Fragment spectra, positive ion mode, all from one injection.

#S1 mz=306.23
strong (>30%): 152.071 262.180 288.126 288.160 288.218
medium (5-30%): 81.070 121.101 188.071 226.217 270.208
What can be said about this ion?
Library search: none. No confident formula. Fragments with one fitting formula: 81.070 C6H9+. Elutes at 199 s.

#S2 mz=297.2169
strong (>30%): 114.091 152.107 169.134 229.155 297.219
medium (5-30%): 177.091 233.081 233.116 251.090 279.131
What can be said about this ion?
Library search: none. No confident formula. Fragments with one fitting formula: 169.134 C9H17N2O+, 152.107 C9H14NO+, 114.091 C6H12NO+. Elutes at 204 s.

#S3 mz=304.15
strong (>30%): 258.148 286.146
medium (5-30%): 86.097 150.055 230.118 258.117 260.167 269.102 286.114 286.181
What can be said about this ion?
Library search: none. No confident formula. Fragments with one fitting formula: 86.097 C5H12N+. Elutes at 198 s.

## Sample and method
Source given for the study: environmental samples
Mass spectrometer: Q Exactive
Sample metadata: extract: PPL solid-phase extraction, methanol elution; method: C18 reverse phase, positive ESI, Q Exactive; material: seawater dissolved organic matter
Study: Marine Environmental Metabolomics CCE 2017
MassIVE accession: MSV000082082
